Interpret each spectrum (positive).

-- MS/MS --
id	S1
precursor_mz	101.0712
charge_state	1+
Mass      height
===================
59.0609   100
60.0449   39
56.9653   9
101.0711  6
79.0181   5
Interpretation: Best ion formula, uncertain: C4H9N2O+. RT 6.5 min.
Peak assignments: m/z 101.0711 precursor | m/z 60.0449 C2H6NO+ | m/z 59.0609 C2H7N2+

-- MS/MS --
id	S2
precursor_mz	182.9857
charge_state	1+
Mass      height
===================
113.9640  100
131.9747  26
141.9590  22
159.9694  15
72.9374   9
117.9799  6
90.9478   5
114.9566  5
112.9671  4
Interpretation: Likely inorganic or metal-containing ion. RT 6.5 min.

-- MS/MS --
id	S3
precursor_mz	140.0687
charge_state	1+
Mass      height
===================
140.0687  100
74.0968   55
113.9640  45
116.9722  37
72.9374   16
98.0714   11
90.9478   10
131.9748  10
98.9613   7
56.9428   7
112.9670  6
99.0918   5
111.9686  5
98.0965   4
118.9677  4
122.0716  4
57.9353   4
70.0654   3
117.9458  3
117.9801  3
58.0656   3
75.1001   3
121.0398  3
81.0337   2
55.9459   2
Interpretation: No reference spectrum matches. Formula: undetermined. By mass alone: 98.0714 C4H8N3+, 70.0654 C4H8N+, 58.0656 C3H8N+. RT 6.5 min.

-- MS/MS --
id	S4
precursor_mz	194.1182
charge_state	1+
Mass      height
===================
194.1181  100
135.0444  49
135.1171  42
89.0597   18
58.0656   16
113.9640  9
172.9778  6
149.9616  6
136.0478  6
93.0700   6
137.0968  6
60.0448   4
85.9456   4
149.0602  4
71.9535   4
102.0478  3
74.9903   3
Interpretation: Best ion formula, uncertain: C11H16NO2+. RT 6.5 min.
Ranked candidates: 30% (3-carboxyphenyl)methyl-trimethylazanium, C[N+](C)(C)Cc1cccc(C(=O)O)c1 as [M]+ | 17% (4-carboxyphenyl)methyl-trimethylazanium, C[N+](C)(C)Cc1ccc(C(=O)O)cc1 as [M]+ | 7% 1,3-Benzodioxolylbutanamine, CCC(N)Cc1ccc2c(c1)OCO2 as [M+H]+ | 46% something else
Peak assignments: m/z 194.1181 precursor | m/z 149.0602 C9H9O2+ | m/z 137.0968 C9H13O+ | m/z 135.1171 C10H15+ | m/z 135.0444 C8H7O2+ | m/z 93.0700 C7H9+ | m/z 60.0448 C2H6NO+ | m/z 58.0656 C3H8N+

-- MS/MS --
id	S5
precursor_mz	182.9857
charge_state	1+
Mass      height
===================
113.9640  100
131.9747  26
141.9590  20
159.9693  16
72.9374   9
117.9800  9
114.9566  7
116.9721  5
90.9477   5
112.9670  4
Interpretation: Likely inorganic or metal-containing ion. RT 6.7 min.

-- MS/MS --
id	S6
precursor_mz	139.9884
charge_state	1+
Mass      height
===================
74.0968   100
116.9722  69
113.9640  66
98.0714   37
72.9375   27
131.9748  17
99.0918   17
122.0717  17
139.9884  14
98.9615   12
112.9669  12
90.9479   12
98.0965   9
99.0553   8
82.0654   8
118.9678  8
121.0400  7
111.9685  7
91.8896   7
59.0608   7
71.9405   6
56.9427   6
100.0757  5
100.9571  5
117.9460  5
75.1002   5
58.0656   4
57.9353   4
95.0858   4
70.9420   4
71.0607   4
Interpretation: Likely inorganic or metal-containing ion. A better scan would help confirm this. RT 6.7 min.

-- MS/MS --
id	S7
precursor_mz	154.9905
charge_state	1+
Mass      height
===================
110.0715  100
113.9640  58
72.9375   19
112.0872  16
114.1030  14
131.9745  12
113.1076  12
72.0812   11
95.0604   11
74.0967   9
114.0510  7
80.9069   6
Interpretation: Probably not a sample metabolite as such: iron adduct ion, FeC4H7N2O+. A better scan would help confirm this. RT 6.7 min.

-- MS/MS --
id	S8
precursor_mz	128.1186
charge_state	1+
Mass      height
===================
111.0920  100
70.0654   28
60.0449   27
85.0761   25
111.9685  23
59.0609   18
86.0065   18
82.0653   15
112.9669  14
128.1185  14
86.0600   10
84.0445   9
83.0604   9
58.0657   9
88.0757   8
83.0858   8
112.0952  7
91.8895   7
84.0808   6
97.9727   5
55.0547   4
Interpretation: Ion C6H14N3+, likely [M+H]+ of C6H13N3; structure open. RT 6.7 min.
Peak assignments: m/z 128.1185 precursor | m/z 111.0920 C6H11N2+ | m/z 85.0761 C4H9N2+ | m/z 84.0808 C5H10N+ | m/z 83.0604 C4H7N2+ | m/z 82.0653 C5H8N+ | m/z 70.0654 C4H8N+ | m/z 59.0609 C2H7N2+ | m/z 58.0657 C3H8N+ | m/z 55.0547 C4H7+

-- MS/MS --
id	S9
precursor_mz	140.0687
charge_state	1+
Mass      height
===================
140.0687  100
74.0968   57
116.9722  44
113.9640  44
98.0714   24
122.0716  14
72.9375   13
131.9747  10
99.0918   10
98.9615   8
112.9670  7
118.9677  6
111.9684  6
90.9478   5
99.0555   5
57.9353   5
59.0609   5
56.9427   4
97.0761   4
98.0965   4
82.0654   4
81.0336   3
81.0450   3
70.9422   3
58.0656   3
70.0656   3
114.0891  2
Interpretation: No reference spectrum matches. Formula: undetermined. By mass alone: 99.0555 C4H7N2O+, 98.0714 C4H8N3+, 81.0450 C4H5N2+, 59.0609 C2H7N2+. RT 6.7 min.

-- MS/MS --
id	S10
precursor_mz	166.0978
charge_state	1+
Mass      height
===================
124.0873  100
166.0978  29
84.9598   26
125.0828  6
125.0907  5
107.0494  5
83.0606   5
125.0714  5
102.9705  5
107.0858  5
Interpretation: Ion C8H12N3O+, likely [M+H]+ of C8H11N3O; structure open. RT 6.7 min.
Ranked candidates for C8H11N3O [M+H]+: 9% N-(2,5-dimethylpyrimidin-4-yl)acetamide, CC(=O)Nc1nc(C)ncc1C (in silico) | 4% CC(=O)Nc1cnc(C)nc1C (in silico) | 4% CC(=O)Nc1nc(C)cnc1C (in silico) | 83% something else
Peak assignments: m/z 166.0978 precursor | m/z 125.0714 C6H9N2O+ | m/z 124.0873 C6H10N3+ | m/z 107.0494 C7H7O+ | m/z 83.0606 C4H7N2+

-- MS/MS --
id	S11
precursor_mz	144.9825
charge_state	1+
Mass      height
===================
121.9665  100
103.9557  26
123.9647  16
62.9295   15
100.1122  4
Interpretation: Likely inorganic or metal-containing ion. RT 6.8 min.

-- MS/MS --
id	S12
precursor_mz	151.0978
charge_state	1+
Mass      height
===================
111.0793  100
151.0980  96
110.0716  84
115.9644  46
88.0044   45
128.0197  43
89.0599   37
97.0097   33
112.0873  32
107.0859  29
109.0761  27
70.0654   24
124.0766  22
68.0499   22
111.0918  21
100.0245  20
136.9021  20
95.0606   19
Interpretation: Best ion formula, uncertain: C7H11N4+. A better scan would help confirm this. RT 6.8 min.
Peak assignments: m/z 151.0980 precursor | m/z 112.0873 C5H10N3+ | m/z 111.0918 C6H11N2+ | m/z 110.0716 C5H8N3+ | m/z 109.0761 C6H9N2+ | m/z 95.0606 C5H7N2+ | m/z 70.0654 C4H8N+ | m/z 68.0499 C4H6N+

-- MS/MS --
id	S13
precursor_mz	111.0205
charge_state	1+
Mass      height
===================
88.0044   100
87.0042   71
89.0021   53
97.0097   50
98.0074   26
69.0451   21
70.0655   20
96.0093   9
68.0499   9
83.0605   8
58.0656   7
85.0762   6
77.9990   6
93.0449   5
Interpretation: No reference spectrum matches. Formula: undetermined. RT 6.8 min.

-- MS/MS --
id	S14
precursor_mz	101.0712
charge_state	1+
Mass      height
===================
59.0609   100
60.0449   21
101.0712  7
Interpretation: Ion C4H9N2O+, likely [M+H]+ of C4H8N2O; structure open. RT 6.8 min.
Ranked candidates for C4H8N2O [M+H]+: 19% N-(1-aminoethenyl)acetamide, C=C(N)NC(C)=O | 7% N-(methyliminomethyl)acetamide, CN=CNC(C)=O | 74% something else
Peak assignments: m/z 101.0712 precursor | m/z 60.0449 C2H6NO+ | m/z 59.0609 C2H7N2+

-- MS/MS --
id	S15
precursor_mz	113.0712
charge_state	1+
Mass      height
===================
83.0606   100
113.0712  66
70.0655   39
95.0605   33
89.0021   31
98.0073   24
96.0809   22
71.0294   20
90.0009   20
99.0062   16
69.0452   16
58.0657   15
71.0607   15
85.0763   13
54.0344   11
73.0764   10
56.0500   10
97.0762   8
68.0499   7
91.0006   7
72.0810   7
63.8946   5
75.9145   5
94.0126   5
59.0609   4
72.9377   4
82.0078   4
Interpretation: Ion C5H9N2O+, likely [M+H]+ of C5H8N2O; structure open. RT 6.8 min.
Peak assignments: m/z 113.0712 precursor | m/z 95.0605 C5H7N2+ | m/z 85.0763 C4H9N2+ | m/z 83.0606 C4H7N2+ | m/z 71.0607 C3H7N2+ | m/z 70.0655 C4H8N+ | m/z 69.0452 C3H5N2+ | m/z 68.0499 C4H6N+ | m/z 59.0609 C2H7N2+ | m/z 58.0657 C3H8N+ | m/z 56.0500 C3H6N+ | m/z 54.0344 C3H4N+

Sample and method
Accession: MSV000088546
